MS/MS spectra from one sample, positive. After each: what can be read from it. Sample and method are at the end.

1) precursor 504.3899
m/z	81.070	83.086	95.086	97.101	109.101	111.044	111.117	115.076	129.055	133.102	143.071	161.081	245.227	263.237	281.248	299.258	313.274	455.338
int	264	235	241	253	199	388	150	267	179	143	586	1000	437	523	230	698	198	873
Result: Small ions: 161.081 C7H13O4+, 143.071 C7H11O3+, 133.102 C10H13+, 129.055 C6H9O3+, 115.076 C6H11O2+, 111.117 C8H15+, 111.044 C6H7O2+, 109.101 C8H13+, 97.101 C7H13+, 95.086 C7H11+, 83.086 C6H11+, 81.070 C6H9+. No confident formula. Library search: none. Retention time: 11.0 min.

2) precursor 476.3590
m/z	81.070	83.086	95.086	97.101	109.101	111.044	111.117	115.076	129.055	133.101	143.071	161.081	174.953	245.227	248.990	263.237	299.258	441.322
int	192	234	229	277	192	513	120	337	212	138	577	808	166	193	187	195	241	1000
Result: Small ions: 161.081 C7H13O4+, 143.071 C7H11O3+, 133.101 C10H13+, 129.055 C6H9O3+, 115.076 C6H11O2+, 111.117 C8H15+, 111.044 C6H7O2+, 109.101 C8H13+, 97.101 C7H13+, 95.086 C7H11+, 83.086 C6H11+, 81.070 C6H9+. No confident formula. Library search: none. Retention time: 10.6 min.

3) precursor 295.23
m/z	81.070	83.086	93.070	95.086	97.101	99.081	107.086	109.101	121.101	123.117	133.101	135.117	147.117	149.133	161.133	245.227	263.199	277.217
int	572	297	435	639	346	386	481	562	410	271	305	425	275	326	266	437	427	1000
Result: Small ions: 95.086 C7H11+, 93.070 C7H9+, 83.086 C6H11+, 81.070 C6H9+. No confident formula. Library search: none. Retention time: 10.6 min.

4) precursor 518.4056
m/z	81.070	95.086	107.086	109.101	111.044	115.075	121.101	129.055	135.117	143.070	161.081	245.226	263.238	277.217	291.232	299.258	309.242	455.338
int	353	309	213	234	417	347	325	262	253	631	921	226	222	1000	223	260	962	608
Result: Small ions: 161.081 C7H13O4+, 143.070 C7H11O3+, 135.117 C10H15+, 129.055 C6H9O3+, 121.101 C9H13+, 115.075 C6H11O2+, 111.044 C6H7O2+, 109.101 C8H13+, 107.086 C8H11+, 95.086 C7H11+, 81.070 C6H9+. No confident formula. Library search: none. Retention time: 11.0 min.

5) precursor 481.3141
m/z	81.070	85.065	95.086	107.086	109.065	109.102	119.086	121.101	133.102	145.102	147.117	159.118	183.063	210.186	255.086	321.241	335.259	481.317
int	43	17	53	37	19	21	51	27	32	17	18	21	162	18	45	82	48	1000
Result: Small ions: 159.118 C12H15+, 147.117 C11H15+, 121.101 C9H13+, 119.086 C9H11+, 109.102 C8H13+, 109.065 C7H9O+, 107.086 C8H11+, 95.086 C7H11+, 85.065 C5H9O+, 81.070 C6H9+. No confident formula. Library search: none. Retention time: 10.6 min.

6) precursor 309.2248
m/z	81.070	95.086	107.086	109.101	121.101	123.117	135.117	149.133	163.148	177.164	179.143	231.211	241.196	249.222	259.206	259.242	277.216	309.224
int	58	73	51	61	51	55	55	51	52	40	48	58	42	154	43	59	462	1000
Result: Small ions: 163.148 C12H19+, 149.133 C11H17+, 135.117 C10H15+, 123.117 C9H15+, 121.101 C9H13+, 109.101 C8H13+, 107.086 C8H11+, 95.086 C7H11+, 81.070 C6H9+. No confident formula. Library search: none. Retention time: 10.8 min.

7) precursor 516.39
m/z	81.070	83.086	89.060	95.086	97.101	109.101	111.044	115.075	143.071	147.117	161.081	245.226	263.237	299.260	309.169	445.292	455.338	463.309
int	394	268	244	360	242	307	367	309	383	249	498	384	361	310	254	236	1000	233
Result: Small ions: 161.081 C7H13O4+, 147.117 C11H15+, 143.071 C7H11O3+, 115.075 C6H11O2+, 111.044 C6H7O2+, 109.101 C8H13+, 97.101 C7H13+, 95.086 C7H11+, 89.060 C4H9O2+, 83.086 C6H11+, 81.070 C6H9+. No confident formula. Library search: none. Retention time: 11.0 min.

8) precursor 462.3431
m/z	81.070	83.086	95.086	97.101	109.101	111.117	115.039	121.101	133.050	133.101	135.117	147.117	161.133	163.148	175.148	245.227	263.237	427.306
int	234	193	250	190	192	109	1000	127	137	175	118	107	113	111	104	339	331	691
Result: Small ions: 163.148 C12H19+, 161.133 C12H17+, 147.117 C11H15+, 135.117 C10H15+, 133.101 C10H13+, 133.050 C5H9O4+, 121.101 C9H13+, 115.039 C5H7O3+, 111.117 C8H15+, 109.101 C8H13+, 97.101 C7H13+, 95.086 C7H11+, 83.086 C6H11+, 81.070 C6H9+. No confident formula. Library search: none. Retention time: 10.9 min.

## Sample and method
Source given for the study: environmental samples
MS platform: Q Exactive
Study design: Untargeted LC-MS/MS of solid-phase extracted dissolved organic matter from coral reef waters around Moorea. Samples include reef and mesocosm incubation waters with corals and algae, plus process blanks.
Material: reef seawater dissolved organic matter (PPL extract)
Extract: solid-phase extraction (PPL)
Setting: coral reef, Moorea
Data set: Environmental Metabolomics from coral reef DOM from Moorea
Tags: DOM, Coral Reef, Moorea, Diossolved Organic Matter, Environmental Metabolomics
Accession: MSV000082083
